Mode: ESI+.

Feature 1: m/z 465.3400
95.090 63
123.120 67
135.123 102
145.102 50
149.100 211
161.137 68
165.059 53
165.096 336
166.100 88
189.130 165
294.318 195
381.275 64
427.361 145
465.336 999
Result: Best ion formula, uncertain: C29H46NaO3+. This ion alone may not settle the call. RT 445 s.

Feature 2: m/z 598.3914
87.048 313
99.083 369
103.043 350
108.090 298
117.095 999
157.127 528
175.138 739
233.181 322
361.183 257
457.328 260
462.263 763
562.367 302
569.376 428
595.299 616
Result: Losses from the precursor: 2 H2O to 562.367. Low-mass fragments fit 99.083 C6H11O+. RT 454 s.

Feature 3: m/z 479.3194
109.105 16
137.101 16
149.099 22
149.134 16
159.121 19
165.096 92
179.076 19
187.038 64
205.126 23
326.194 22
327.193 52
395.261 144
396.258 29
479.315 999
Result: Ion C29H44NaO4+, likely [M+Na]+ of C29H44O4; structure open. Estimated probability 0.75. RT 460 s.
Candidates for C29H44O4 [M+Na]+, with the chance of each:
0.08 CC(C)=CC(O)C(O)C(C)=CCCC(C)=CCCC1(C)CCc2c(C)c(O)c(C)c(C)c2O1 (in silico)
0.04 CC(=CCCC(C)=CCCC1(C)CCc2c(C)c(O)c(C)c(C)c2O1)CCC=C(CO)CO
0.88 not listed
Annotated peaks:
m/z 479.315 C29H44NaO4+ precursor
m/z 327.193 C19H28NaO3+ (loss of C10H16O)
m/z 187.038 C9H8NaO3+
m/z 149.134 C11H17+

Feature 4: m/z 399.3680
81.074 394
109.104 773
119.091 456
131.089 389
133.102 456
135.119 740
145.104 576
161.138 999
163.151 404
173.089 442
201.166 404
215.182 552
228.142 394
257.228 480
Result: Best ion formula, uncertain: C28H47O+. This scan alone may not settle the call. RT 463 s.

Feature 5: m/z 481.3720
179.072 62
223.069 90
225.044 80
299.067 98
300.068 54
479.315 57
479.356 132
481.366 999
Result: Reads as siloxane background ion. Estimated probability 0.95. RT 474 s.

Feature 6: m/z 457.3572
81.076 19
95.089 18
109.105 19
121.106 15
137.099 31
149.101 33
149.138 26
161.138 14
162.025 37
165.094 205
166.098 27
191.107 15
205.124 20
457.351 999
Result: Best ion formula, uncertain: C26H49O6+. This scan alone may not settle the call. RT 486 s.

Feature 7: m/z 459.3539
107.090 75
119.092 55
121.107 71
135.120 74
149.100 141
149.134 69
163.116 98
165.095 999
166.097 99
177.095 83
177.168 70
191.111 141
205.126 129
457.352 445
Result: Best ion formula, uncertain: C29H47O4+. This scan alone may not settle the call. Some main peaks are unassigned, so the spectrum may be mixed. RT 490 s.

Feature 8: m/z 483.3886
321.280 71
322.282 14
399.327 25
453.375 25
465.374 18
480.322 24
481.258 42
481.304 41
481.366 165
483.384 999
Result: Tentative formulas, best first: C32H51O3+, score 0.60. If right, neutral C32H50O3, [M+H]+. If C32H51O3+: peaks explained: 465.374 C32H49O2+, 453.375 C31H49O2+, 399.327 C27H43O2+, 321.280 C21H37O2+. RT 492 s.

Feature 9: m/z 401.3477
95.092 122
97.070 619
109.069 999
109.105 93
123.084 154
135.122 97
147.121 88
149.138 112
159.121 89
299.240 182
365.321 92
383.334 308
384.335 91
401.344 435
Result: Ion C27H45O2+, likely [M+H]+ of C27H44O2; structure open. Some main peaks are unassigned, so the spectrum may be mixed. RT 493 s.

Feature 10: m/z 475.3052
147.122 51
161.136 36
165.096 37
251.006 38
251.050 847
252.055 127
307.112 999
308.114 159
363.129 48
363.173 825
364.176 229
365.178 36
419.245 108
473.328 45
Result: Ion C28H44O4P+, likely [M+H]+ of C28H43O4P; structure open. Estimated probability 0.89. RT 496 s.
Candidates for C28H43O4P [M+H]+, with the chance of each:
0.30 bis(2,4-ditert-butylphenyl) hydrogen phosphate, CC(C)(C)c1ccc(OP(=O)(O)Oc2ccc(C(C)(C)C)cc2C(C)(C)C)c(C(C)(C)C)c1
0.07 bis(2,6-ditert-butylphenyl) hydrogen phosphate, CC(C)(C)c1cccc(C(C)(C)C)c1OP(=O)(O)Oc1c(C(C)(C)C)cccc1C(C)(C)C
0.04 CC(C)(C)CC(C)(C)c1ccc(OP(=O)(O)Oc2ccc(C(C)(C)CC(C)(C)C)cc2)cc1
0.03 bis(3,5-ditert-butylphenyl) hydrogen phosphate, CC(C)(C)c1cc(OP(=O)(O)Oc2cc(C(C)(C)C)cc(C(C)(C)C)c2)cc(C(C)(C)C)c1
0.56 not listed
Annotated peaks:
m/z 363.173 C20H28O4P+ (loss of C8H16)
m/z 307.112 C16H20O4P+ (loss of C12H24)

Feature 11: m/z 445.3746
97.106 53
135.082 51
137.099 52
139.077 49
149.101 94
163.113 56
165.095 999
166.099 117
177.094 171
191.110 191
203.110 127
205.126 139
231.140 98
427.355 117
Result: Tentative formulas, best first: C26H53O3S+, score 0.16. RT 502 s.

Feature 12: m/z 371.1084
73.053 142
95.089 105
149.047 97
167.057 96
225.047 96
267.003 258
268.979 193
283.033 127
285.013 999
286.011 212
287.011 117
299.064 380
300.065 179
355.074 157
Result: Reads as siloxane background ion. Estimated probability 0.95. RT 511 s.

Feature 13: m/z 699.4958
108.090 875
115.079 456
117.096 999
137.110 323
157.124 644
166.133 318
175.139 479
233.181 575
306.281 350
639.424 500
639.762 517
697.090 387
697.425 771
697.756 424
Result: Low-mass fragments fit 157.124 C9H17O2+. RT 518 s.

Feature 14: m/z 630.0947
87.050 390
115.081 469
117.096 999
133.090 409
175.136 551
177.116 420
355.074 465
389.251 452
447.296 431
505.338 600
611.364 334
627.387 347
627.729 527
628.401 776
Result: Reads as siloxane background ion. This scan alone may not settle the call. Estimated probability 0.90. RT 542 s.

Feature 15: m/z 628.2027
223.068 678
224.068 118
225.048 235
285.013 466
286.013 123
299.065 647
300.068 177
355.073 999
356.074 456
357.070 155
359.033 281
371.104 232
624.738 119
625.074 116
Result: Reads as siloxane background ion. This scan alone may not settle the call. Estimated probability 0.93. RT 545 s.

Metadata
Sample origin: Mus musculus
Instrument: impact
Sample metadata: treatment: Trypanosoma cruzi infection (CL+Luc); material: feces; infection phase: pre; method: LC-MS C18 positive ESI, maXis Impact; health: Chagas disease (infected); latitude and longitude as deposited: 32.84 N, 117.26 W; time: day 0 post-infection; extract: 50% methanol
